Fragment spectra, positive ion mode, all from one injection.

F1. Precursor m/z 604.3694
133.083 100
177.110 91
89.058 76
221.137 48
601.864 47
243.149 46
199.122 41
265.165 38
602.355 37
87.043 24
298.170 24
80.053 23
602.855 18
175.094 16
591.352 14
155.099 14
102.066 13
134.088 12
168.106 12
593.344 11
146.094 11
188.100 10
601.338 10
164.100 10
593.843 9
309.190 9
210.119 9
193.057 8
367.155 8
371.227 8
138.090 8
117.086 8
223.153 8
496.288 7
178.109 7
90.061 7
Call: Ion formula probably C30H54NO11+. A better scan would help confirm this. Eluted at 224 s.

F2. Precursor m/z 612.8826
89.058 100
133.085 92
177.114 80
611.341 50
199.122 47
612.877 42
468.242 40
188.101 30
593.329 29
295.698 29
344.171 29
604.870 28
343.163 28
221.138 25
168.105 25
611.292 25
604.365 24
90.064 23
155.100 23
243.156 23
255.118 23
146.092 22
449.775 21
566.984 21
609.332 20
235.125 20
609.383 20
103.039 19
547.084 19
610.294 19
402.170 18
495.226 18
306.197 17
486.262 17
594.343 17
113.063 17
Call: Low-mass fragments fit 103.039 C4H7O3+. Eluted at 225 s.

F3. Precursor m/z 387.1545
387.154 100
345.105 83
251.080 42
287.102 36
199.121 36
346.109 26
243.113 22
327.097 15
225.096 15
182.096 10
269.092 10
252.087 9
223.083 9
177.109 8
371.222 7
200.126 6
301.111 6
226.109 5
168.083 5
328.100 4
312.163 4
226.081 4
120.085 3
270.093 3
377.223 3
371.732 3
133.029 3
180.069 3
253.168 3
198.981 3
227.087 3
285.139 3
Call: C20H23N2O6+; most likely C20H22N2O6 as [M+H]+. No structure assigned. Class: Benzene and substituted derivatives. Confidence 0.93. Eluted at 227 s.
Peaks:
387.154 = precursor
327.097 = C17H15N2O5+ loss of C3H8O
287.102 = C15H15N2O4+
269.092 = C15H13N2O3+
252.087 = C12H14NO5+
251.080 = C15H11N2O2+
243.113 = C14H15N2O2+
223.083 = C11H13NO4+•
182.096 = C13H12N+

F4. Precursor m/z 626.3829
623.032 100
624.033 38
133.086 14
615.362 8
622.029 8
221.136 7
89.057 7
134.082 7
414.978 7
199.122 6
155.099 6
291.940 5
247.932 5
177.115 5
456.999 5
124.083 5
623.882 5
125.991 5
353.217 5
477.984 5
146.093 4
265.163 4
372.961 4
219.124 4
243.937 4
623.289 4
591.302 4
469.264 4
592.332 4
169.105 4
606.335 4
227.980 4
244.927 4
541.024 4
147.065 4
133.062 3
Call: Low-mass fragments fit 134.082 C5H12NO3+, 133.086 C6H13O3+. Eluted at 227 s.

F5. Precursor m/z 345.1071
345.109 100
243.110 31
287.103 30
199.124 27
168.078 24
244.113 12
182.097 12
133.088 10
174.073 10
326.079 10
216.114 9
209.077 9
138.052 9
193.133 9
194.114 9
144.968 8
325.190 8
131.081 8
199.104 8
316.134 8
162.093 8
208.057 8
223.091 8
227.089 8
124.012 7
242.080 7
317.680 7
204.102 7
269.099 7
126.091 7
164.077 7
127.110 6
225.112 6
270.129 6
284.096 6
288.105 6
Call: Low-mass fragments fit 131.081 C5H11N2O2+. Eluted at 228 s.

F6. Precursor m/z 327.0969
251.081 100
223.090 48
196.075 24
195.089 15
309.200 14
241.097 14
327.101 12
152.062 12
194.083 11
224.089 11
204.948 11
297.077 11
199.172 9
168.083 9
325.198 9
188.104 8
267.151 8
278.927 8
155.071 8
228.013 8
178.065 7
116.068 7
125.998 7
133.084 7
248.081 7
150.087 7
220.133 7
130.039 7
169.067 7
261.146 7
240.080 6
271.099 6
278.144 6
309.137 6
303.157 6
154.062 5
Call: Losses from the precursor: C3H2O3 to 241.097. Low-mass fragments fit 155.071 C8H11O3+, 130.039 C7H4N3+. Eluted at 228 s.

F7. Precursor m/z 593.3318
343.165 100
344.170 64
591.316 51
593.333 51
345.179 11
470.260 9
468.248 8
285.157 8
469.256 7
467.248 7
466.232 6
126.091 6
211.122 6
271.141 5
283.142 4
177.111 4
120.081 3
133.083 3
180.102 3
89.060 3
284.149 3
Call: C33H45N4O6+; most likely C33H44N4O6 as [M+H]+. No structure assigned. Class: Tetrapyrroles and derivatives. Confidence 0.84. Eluted at 230 s.
Chance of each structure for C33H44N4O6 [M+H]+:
CCC1=C(C)C(=O)NC1CC1=NC(=Cc2[nH]c(CC3NC(=O)C(CC)C3C)c(C)c2CCC(=O)O)C(CCC(=O)O)=C1C (in silico) (0.12)
CCC=C(C)C(Cc1[nH]c(C=C2N=C(CC3NC(=O)C(C)=C3CC)C(C)=C2CCC(=O)O)c(CCC(=O)O)c1C)NC=O (0.04)
not listed (0.84)
Peaks:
593.333 = precursor
469.256 = C28H37O6+
468.248 = C26H34N3O5+
466.232 = C26H32N3O5+
345.179 = C19H25N2O4+
344.170 = C14H24N4O6+•
343.165 = C19H23N2O4+
283.142 = C17H19N2O2+
271.141 = C11H19N4O4+
211.122 = C14H15N2+
126.091 = C7H12NO+

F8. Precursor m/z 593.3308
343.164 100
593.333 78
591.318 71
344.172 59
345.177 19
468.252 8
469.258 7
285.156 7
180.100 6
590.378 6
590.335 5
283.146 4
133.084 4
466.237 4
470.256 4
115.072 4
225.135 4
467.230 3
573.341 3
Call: C33H45N4O6+; most likely C33H44N4O6 as [M+H]+. No structure assigned. Class: Tetrapyrroles and derivatives. Confidence 0.83. Eluted at 231 s.
Chance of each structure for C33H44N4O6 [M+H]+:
CCC1=C(C)C(=O)NC1CC1=NC(=Cc2[nH]c(CC3NC(=O)C(CC)C3C)c(C)c2CCC(=O)O)C(CCC(=O)O)=C1C (in silico) (0.12)
CCC=C(C)C(Cc1[nH]c(C=C2N=C(CC3NC(=O)C(C)=C3CC)C(C)=C2CCC(=O)O)c(CCC(=O)O)c1C)NC=O (0.04)
not listed (0.84)
Peaks:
593.333 = precursor
469.258 = C28H37O6+
468.252 = C31H34NO3+
466.237 = C31H32NO3+
344.172 = C19H24N2O4+•
343.164 = C19H23N2O4+
285.156 = C12H21N4O4+
283.146 = C22H19+

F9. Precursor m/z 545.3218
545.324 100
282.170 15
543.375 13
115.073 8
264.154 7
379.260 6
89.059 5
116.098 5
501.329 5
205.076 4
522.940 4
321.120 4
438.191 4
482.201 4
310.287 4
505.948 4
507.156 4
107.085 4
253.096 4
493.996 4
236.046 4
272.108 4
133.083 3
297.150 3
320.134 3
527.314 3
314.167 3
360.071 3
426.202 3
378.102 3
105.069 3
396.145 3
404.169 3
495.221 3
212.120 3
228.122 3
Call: Low-mass fragments fit 107.085 C8H11+, 105.069 C8H9+, 89.059 C4H9O2+. Eluted at 231 s.

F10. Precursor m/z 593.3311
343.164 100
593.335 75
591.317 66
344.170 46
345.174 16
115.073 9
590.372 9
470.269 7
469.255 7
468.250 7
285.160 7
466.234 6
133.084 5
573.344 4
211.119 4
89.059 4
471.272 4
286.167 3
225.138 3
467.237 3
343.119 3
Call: C33H45N4O6+; most likely C33H44N4O6 as [M+H]+. No structure assigned. Confidence 0.83. Eluted at 231 s.
Chance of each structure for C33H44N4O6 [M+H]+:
CCC1=C(C)C(=O)NC1CC1=NC(=Cc2[nH]c(CC3NC(=O)C(CC)C3C)c(C)c2CCC(=O)O)C(CCC(=O)O)=C1C (in silico) (0.12)
CCC=C(C)C(Cc1[nH]c(C=C2N=C(CC3NC(=O)C(C)=C3CC)C(C)=C2CCC(=O)O)c(CCC(=O)O)c1C)NC=O (0.04)
not listed (0.84)
Peaks:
593.335 = precursor
470.269 = C31H36NO3+
469.255 = C28H37O6+
466.234 = C26H32N3O5+
343.164 = C19H23N2O4+
285.160 = C17H21N2O2+
211.119 = C9H15N4O2+

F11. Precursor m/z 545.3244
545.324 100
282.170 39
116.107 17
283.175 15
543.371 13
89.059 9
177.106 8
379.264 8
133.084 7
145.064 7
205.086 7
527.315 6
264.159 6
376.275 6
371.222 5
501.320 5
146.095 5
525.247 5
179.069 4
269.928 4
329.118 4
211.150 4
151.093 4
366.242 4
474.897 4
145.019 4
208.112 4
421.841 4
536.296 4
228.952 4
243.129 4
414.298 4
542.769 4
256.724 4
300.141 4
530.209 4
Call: Losses from the precursor: H2O to 527.315. Low-mass fragments fit 89.059 C4H9O2+. Eluted at 232 s.

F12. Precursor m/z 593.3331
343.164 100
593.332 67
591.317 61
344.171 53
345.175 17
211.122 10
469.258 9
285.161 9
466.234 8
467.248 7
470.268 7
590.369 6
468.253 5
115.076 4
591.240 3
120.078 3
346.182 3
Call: C33H45N4O6+; most likely C33H44N4O6 as [M+H]+. No structure assigned. Class: Tetrapyrroles and derivatives. Confidence 0.84. Eluted at 233 s.
Chance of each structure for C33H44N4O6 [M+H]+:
CCC1=C(C)C(=O)NC1CC1=NC(=Cc2[nH]c(CC3NC(=O)C(CC)C3C)c(C)c2CCC(=O)O)C(CCC(=O)O)=C1C (in silico) (0.12)
CCC=C(C)C(Cc1[nH]c(C=C2N=C(CC3NC(=O)C(C)=C3CC)C(C)=C2CCC(=O)O)c(CCC(=O)O)c1C)NC=O (0.04)
not listed (0.84)
Peaks:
593.332 = precursor
470.268 = C31H36NO3+
469.258 = C28H37O6+
468.253 = C31H34NO3+
344.171 = C19H24N2O4+•
343.164 = C19H23N2O4+
285.161 = C17H21N2O2+
211.122 = C14H15N2+

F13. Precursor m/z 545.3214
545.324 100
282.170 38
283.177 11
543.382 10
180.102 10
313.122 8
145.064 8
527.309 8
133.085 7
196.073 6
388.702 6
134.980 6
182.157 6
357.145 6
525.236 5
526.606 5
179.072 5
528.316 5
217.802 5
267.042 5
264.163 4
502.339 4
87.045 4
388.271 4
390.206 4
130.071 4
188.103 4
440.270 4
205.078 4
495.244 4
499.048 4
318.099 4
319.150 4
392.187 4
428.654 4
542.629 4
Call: Losses from the precursor: H2O to 527.309. Formula candidates: C30H45N2O7+, score 0.37. Eluted at 233 s.

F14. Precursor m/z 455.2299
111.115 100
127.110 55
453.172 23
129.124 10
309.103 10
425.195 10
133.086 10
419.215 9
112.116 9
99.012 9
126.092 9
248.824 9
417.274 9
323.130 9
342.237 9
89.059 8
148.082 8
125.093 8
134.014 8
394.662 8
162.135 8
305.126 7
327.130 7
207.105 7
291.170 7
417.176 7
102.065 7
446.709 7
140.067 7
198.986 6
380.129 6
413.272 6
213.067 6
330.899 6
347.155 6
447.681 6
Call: Low-mass fragments fit 133.086 C6H13O3+, 126.092 C7H12NO+, 89.059 C4H9O2+. Eluted at 233 s.

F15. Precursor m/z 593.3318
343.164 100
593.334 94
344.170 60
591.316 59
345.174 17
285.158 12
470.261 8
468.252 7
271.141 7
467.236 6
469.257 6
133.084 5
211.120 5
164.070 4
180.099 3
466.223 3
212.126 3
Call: C33H45N4O6+; most likely C33H44N4O6 as [M+H]+. No structure assigned. Class: Tetrapyrroles and derivatives. Confidence 0.84. Eluted at 234 s.
Chance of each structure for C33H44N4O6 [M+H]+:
CCC1=C(C)C(=O)NC1CC1=NC(=Cc2[nH]c(CC3NC(=O)C(CC)C3C)c(C)c2CCC(=O)O)C(CCC(=O)O)=C1C (in silico) (0.12)
CCC=C(C)C(Cc1[nH]c(C=C2N=C(CC3NC(=O)C(C)=C3CC)C(C)=C2CCC(=O)O)c(CCC(=O)O)c1C)NC=O (0.04)
not listed (0.84)
Peaks:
593.334 = precursor
469.257 = C28H37O6+
468.252 = C31H34NO3+
344.170 = C14H24N4O6+•
343.164 = C19H23N2O4+
285.158 = C17H21N2O2+
164.070 = C9H10NO2+

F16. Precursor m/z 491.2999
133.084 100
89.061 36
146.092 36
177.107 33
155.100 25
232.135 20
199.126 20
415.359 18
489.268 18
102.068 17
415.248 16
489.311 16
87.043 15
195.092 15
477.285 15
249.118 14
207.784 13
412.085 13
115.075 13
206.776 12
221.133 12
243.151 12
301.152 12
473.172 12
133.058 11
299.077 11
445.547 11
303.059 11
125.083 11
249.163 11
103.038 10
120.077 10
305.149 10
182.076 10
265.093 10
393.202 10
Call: Low-mass fragments fit 115.075 C6H11O2+, 103.038 C4H7O3+, 87.043 C4H7O2+. Eluted at 234 s.

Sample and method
Species: Homo sapiens
Mass spectrometer: maXis impact HD
Preparation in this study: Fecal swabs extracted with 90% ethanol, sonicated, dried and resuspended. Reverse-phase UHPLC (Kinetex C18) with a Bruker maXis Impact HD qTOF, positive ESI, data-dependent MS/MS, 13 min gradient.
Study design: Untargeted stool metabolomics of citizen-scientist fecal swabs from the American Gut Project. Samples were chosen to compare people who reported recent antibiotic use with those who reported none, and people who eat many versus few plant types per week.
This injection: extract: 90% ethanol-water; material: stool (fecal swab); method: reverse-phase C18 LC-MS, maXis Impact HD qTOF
Dataset: American Gut Phase 1 - Metabolomics
